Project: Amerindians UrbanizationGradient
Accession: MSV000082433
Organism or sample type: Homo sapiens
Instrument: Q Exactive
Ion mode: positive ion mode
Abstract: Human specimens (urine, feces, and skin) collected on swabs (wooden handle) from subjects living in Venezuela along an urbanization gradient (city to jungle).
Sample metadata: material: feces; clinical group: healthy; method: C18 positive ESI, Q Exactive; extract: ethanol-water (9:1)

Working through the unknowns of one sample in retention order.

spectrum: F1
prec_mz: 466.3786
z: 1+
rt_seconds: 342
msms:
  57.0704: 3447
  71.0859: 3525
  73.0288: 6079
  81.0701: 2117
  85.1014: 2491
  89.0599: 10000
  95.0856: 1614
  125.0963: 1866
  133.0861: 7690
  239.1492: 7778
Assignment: By mass alone: 95.0856 C7H11+, 89.0599 C4H9O2+, 85.1014 C6H13+, 81.0701 C6H9+, 73.0288 C3H5O2+, 71.0859 C5H11+, 57.0704 C4H9+.

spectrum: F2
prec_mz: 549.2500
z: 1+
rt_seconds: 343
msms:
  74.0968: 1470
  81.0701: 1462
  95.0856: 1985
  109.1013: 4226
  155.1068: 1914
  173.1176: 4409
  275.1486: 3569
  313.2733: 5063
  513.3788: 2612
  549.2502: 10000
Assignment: Candidate ion formulas, none certain: C20H41N2O15+ (85% of fragment height). Under C20H41N2O15+: fragment formulas: 275.1486 C13H23O6+, 173.1176 C9H17O3+, 155.1068 C9H15O2+, 109.1013 C8H13+, 95.0856 C7H11+, 81.0701 C6H9+, 74.0968 C4H12N+.

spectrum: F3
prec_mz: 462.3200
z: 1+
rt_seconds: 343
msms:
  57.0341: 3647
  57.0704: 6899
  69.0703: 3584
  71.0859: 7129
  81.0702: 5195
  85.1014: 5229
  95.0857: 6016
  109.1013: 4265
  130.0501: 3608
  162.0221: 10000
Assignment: By mass alone: 130.0501 C5H8NO3+, 109.1013 C8H13+, 95.0857 C7H11+, 85.1014 C6H13+, 81.0702 C6H9+, 71.0859 C5H11+, 69.0703 C5H9+, 57.0704 C4H9+, 57.0341 C3H5O+.

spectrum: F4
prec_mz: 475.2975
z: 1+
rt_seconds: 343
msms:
  57.0705: 2576  # C4H9+
  81.0701: 1208  # C6H9+
  95.0857: 1183  # C7H11+
  107.0857: 1118  # C8H11+
  109.1013: 1362  # C8H13+
  121.1013: 850
  251.0469: 8872  # C12H12O4P+
  307.1091: 7300  # C16H20O4P+
  363.1725: 10000  # C20H28O4P+
  419.2348: 1566  # C24H36O4P+ (loss of C4H8)
Assignment: [M+H]+ of C28H43O4P; best candidate, uncertain: bis(2,4-ditert-butylphenyl) hydrogen phosphate, CC(C)(C)c1ccc(OP(=O)(O)Oc2ccc(C(C)(C)C)cc2C(C)(C)C)c(C(C)(C)C)c1. Class: Organic phosphoric acids and derivatives. (p = 0.52).
Ranked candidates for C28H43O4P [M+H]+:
- bis(2,4-ditert-butylphenyl) hydrogen phosphate, CC(C)(C)c1ccc(OP(=O)(O)Oc2ccc(C(C)(C)C)cc2C(C)(C)C)c(C(C)(C)C)c1: 52%
- other: 48%

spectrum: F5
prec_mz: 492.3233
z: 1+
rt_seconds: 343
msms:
  57.0705: 1143  # C4H9+
  81.0702: 1081  # C6H9+
  95.0857: 1088  # C7H11+
  107.0856: 916  # C8H11+
  109.1013: 1234  # C8H13+
  251.0469: 4045  # C12H12O4P+
  307.1091: 5527  # C16H20O4P+
  363.1726: 10000  # C20H28O4P+
  419.2351: 3999  # C24H36O4P+ (loss of C4H11N)
  475.2974: 1317  # C28H44O4P+ (loss of NH3)
Assignment: Best ion formula, uncertain: C28H47NO4P+. (p = 0.58).
Ranked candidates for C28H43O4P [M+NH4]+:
- bis(2,4-ditert-butylphenyl) hydrogen phosphate, CC(C)(C)c1ccc(OP(=O)(O)Oc2ccc(C(C)(C)C)cc2C(C)(C)C)c(C(C)(C)C)c1: 41%
- other: 59%

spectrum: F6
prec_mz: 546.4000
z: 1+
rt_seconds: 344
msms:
  59.0497: 4331  # C3H7O+
  74.0968: 1311  # C4H12N+
  81.0701: 921  # C6H9+
  87.0442: 10000  # C4H7O2+
  95.0856: 1167  # C7H11+
  109.1013: 1947  # C8H13+
  173.1176: 1887  # C9H17O3+
  275.1486: 1530  # C13H23O6+
  313.2734: 2271  # C19H37O3+
  513.3790: 1505
Assignment: Best ion formula, uncertain: C29H56NO8+. (p = 0.57)

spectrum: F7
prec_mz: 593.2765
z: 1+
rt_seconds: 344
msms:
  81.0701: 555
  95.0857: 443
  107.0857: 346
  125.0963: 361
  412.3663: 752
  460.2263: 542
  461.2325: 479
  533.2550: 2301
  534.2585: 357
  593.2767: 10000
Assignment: Neutral losses: C2H4O2 to 533.2550, C5H8O4 to 461.2325. By mass alone: 107.0857 C8H11+, 95.0857 C7H11+, 81.0701 C6H9+.

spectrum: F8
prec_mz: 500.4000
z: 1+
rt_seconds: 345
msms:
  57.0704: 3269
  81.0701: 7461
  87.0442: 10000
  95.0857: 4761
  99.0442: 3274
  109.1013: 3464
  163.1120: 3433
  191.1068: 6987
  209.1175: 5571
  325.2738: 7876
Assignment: By mass alone: 163.1120 C11H15O+, 109.1013 C8H13+, 99.0442 C5H7O2+, 95.0857 C7H11+, 87.0442 C4H7O2+, 81.0701 C6H9+, 57.0704 C4H9+.

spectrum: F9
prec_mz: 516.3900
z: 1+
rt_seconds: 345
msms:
  57.0704: 3462  # C4H9+
  81.0701: 4617  # C6H9+
  95.0856: 5371  # C7H11+
  123.0805: 10000
  243.1228: 4995  # C12H19O5+
  251.0468: 3223
  307.1089: 3335
  313.2734: 6899  # C19H37O3+
  363.1725: 5562
  481.3522: 7017  # C28H49O6+ (loss of H2O + NH3)
Assignment: Best ion formula, uncertain: C28H54NO7+.

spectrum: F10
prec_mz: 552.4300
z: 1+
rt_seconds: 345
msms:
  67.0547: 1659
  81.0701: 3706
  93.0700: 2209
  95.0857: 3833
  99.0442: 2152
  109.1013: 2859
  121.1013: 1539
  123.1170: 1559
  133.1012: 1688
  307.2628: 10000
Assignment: By mass alone: 123.1170 C9H15+, 109.1013 C8H13+, 99.0442 C5H7O2+, 95.0857 C7H11+, 93.0700 C7H9+, 81.0701 C6H9+, 67.0547 C5H7+.

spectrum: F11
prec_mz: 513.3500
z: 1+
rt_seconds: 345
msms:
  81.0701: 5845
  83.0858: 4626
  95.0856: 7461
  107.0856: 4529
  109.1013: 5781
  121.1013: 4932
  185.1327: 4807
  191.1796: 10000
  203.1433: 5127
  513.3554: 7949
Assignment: By mass alone: 109.1013 C8H13+, 107.0856 C8H11+, 95.0856 C7H11+, 83.0858 C6H11+, 81.0701 C6H9+.

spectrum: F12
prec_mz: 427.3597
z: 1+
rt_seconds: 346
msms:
  57.0704: 1877  # C4H9+
  69.0703: 3950  # C5H9+
  81.0701: 3538  # C6H9+
  83.0858: 2634  # C6H11+
  93.0700: 4258  # C7H9+
  95.0856: 3406  # C7H11+
  109.1013: 2676  # C8H13+
  111.0805: 1885  # C7H11O+
  165.0912: 10000  # C10H13O2+
  427.3593: 2352  # C29H47O2+ (precursor)
Assignment: Ion C29H47O2+, likely [M+H]+ of C29H46O2; structure open. (p = 0.71).
Ranked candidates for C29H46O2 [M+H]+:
- CC(C)=CCCC(C)=CCCC(C)CCCC1(C)CCc2c(C)c(O)c(C)c(C)c2O1: 44%
- other: 56%

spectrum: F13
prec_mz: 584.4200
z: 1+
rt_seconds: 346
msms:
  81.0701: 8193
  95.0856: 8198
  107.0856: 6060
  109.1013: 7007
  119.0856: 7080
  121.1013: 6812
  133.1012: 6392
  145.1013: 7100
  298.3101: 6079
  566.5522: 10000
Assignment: By mass alone: 145.1013 C11H13+, 119.0856 C9H11+, 109.1013 C8H13+, 107.0856 C8H11+, 95.0856 C7H11+, 81.0701 C6H9+.

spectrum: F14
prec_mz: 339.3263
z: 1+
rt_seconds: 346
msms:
  57.0704: 9819  # C4H9+
  69.0703: 7085  # C5H9+
  71.0859: 8735  # C5H11+
  81.0701: 6182  # C6H9+
  83.0857: 7124  # C6H11+
  85.1014: 5522  # C6H13+
  95.0857: 7046  # C7H11+
  97.1013: 7031  # C7H13+
  109.1014: 5000  # C8H13+
  298.3100: 10000
Assignment: The ion is C22H43O2+. Class: Fatty Acyls. (p = 1.00)

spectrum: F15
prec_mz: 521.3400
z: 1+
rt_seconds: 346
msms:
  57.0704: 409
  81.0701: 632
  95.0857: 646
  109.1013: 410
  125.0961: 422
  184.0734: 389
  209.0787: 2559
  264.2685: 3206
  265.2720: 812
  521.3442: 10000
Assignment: By mass alone: 109.1013 C8H13+, 95.0857 C7H11+, 81.0701 C6H9+, 57.0704 C4H9+.

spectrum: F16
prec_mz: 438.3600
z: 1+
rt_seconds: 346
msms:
  81.0701: 2947  # C6H9+
  93.0700: 2498  # C7H9+
  95.0857: 2900  # C7H11+
  107.0856: 2223  # C8H11+
  109.1013: 2898  # C8H13+
  111.0805: 3538  # C7H11O+
  121.1013: 2079
  165.0912: 10000  # C10H13O2+
  203.1068: 2864  # C13H15O2+
  205.1227: 2502  # C13H17O2+
Assignment: Ion C26H48NO4+, likely [M+NH4]+ of C26H44O4; structure open. This scan alone may not settle the call. (p = 0.85)

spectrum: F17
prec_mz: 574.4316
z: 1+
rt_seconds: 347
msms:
  95.0856: 2808  # C7H11+
  111.0442: 3582  # C6H7O2+
  163.1119: 5688  # C11H15O+
  181.1224: 5864  # C11H17O2+
  191.1068: 5967  # C12H15O2+
  227.1281: 6377  # C12H19O4+
  283.1538: 8760  # C15H23O5+
  301.1642: 3271  # C15H25O6+
  313.2732: 10000  # C19H37O3+
  539.3947: 6016  # C31H55O7+ (loss of H2O + NH3)
Assignment: Best ion formula, uncertain: C31H60NO8+.

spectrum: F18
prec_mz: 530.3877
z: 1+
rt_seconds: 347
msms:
  81.0701: 4924  # C6H9+
  83.0857: 4927  # C6H11+
  95.0856: 6963  # C7H11+
  109.1013: 4531  # C8H13+
  121.1013: 4358
  191.1796: 10000  # C14H23+
  203.1433: 3792  # C14H19O+
  213.1120: 5322  # C11H17O4+
  453.3368: 5688  # C30H45O3+ (loss of C2H7NO2)
  495.3684: 6421  # C32H49NO3+•
Assignment: Best ion formula, uncertain: C32H52NO5+. (p = 0.56)

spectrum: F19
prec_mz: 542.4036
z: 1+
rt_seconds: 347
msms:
  81.0701: 4009  # C6H9+
  95.0856: 4514  # C7H11+
  123.0805: 10000
  141.0911: 2639  # C8H13O2+
  151.0755: 2683  # C9H11O2+
  169.0861: 1627  # C9H13O3+
  187.0966: 3035  # C9H15O4+
  243.1228: 5591  # C12H19O5+
  339.2898: 5396  # C21H39O3+
  507.3682: 5229  # C30H51O6+ (loss of H2O + NH3)
Assignment: Best ion formula, uncertain: C30H56NO7+.

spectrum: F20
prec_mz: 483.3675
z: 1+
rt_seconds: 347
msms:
  57.0704: 4961  # C4H9+
  71.0859: 4087  # C5H11+
  81.0701: 4485  # C6H9+
  83.0857: 4624  # C6H11+
  95.0856: 4568  # C7H11+
  97.1013: 9775  # C7H13+
  109.1013: 2839  # C8H13+
  125.0962: 10000
  189.1123: 6382  # C9H17O4+
  483.3693: 6938  # C28H51O6+ (precursor)
Assignment: Best ion formula, uncertain: C28H51O6+. May be an in-source fragment. (p = 0.82)

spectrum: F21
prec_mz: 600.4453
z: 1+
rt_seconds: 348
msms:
  81.0701: 8345  # C6H9+
  93.0700: 7666  # C7H9+
  95.0856: 8789  # C7H11+
  119.0856: 7729  # C9H11+
  121.1013: 7798
  145.1013: 7876  # C11H13+
  163.1119: 9863  # C11H15O+
  181.1225: 8643  # C11H17O2+
  283.1537: 10000  # C15H23O5+
  339.2899: 9678  # C21H39O3+
Assignment: Best ion formula, uncertain: C33H62NO8+.

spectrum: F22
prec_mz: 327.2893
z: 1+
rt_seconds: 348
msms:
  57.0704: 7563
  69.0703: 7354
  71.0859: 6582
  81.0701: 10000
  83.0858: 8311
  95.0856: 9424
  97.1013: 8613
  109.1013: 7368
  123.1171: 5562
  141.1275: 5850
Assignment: By mass alone: 123.1171 C9H15+, 109.1013 C8H13+, 97.1013 C7H13+, 95.0856 C7H11+, 83.0858 C6H11+, 81.0701 C6H9+, 71.0859 C5H11+, 69.0703 C5H9+, 57.0704 C4H9+.

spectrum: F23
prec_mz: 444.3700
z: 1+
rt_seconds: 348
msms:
  81.0701: 787  # C6H9+
  93.0700: 681  # C7H9+
  95.0493: 10000  # C6H7O+
  95.0856: 898  # C7H11+
  109.1014: 779  # C8H13+
  111.0806: 2969  # C7H11O+
  135.0806: 1484  # C9H11O+
  153.0912: 2815  # C9H13O2+
  165.0913: 1066  # C10H13O2+
  427.3576: 981
Assignment: Best ion formula, uncertain: C25H50NO5+. (p = 0.69)

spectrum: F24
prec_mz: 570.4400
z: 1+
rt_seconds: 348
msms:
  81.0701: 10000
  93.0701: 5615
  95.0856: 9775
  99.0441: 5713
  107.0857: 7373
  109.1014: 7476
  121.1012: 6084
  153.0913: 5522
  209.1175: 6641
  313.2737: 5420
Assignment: By mass alone: 109.1014 C8H13+, 107.0857 C8H11+, 95.0856 C7H11+, 93.0701 C7H9+, 81.0701 C6H9+.

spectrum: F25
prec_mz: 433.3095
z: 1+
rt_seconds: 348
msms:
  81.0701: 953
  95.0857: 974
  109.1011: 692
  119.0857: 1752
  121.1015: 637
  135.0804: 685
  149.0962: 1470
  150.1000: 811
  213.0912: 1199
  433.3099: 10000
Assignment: Candidate ion formulas, none certain: C30H41O2+ (94% of fragment height). Under C30H41O2+: assigned ions: 213.0912 C14H13O2+, 149.0962 C10H13O+, 135.0804 C9H11O+, 119.0857 C9H11+, 109.1011 C8H13+, 95.0857 C7H11+, 81.0701 C6H9+.

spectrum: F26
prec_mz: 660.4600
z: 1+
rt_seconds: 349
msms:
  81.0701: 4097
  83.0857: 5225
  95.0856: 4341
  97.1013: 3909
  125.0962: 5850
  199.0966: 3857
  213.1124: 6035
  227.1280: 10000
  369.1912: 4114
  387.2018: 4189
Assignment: Candidate ion formulas, none certain: C35H67NO8P+ (100% of fragment height). Top candidate: [M+H]+ of C35H66NO8P. Under C35H67NO8P+: main product ions: 227.1280 C12H19O4+, 213.1124 C11H17O4+, 199.0966 C10H15O4+, 97.1013 C7H13+, 95.0856 C7H11+, 83.0857 C6H11+, 81.0701 C6H9+.

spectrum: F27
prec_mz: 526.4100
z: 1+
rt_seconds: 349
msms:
  81.0701: 10000  # C6H9+
  93.0700: 5649  # C7H9+
  95.0856: 8652  # C7H11+
  99.0442: 5884  # C5H7O2+
  107.0856: 5845  # C8H11+
  109.1013: 7417  # C8H13+
  121.1013: 5957
  133.1013: 4707
  149.1328: 5015  # C11H17+
  209.1175: 6094  # C12H17O3+
Assignment: Ion C30H56NO6+, likely [M+NH4]+ of C30H52O6; structure open. (p = 0.87)

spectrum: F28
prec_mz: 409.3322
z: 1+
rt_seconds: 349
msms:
  57.0704: 9917  # C4H9+
  71.0859: 10000  # C5H11+
  85.1014: 6763  # C6H13+
  95.0493: 1708  # C6H7O+
  151.0756: 5015  # C9H11O2+
  163.0756: 1661  # C10H11O2+
  165.0912: 4885  # C10H13O2+
  177.0912: 3496  # C11H13O2+
  179.1069: 1779  # C11H15O2+
  191.1070: 1809  # C12H15O2+
Assignment: Best ion formula, uncertain: C25H45O4+. This scan alone may not settle the call. (p = 0.89)

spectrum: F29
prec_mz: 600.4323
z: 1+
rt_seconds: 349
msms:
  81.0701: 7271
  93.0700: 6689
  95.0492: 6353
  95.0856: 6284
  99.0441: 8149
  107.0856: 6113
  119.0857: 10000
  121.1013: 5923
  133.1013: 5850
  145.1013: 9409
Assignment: Candidate ion formulas, none certain: C29H62NO11+ (100% of fragment height). By mass alone: 145.1013 C11H13+, 119.0857 C9H11+, 107.0856 C8H11+, 95.0856 C7H11+, 93.0700 C7H9+, 81.0701 C6H9+.

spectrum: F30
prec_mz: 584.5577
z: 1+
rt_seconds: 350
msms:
  60.0449: 4001  # C2H6NO+
  81.0701: 6772  # C6H9+
  95.0856: 4990  # C7H11+
  109.0649: 5693  # C7H9O+
  109.1013: 3489  # C8H13+
  145.1013: 3181  # C11H13+
  153.0912: 3557  # C9H13O2+
  280.2996: 4241  # C19H38N+
  298.3101: 5981  # C19H40NO+
  566.5513: 10000  # C36H72NO3+ (loss of H2O)
Assignment: A weak lead: Cer 36:0;O3, C36H73NO4, [M+H]+. This scan alone may not settle the call. (p = 0.57)
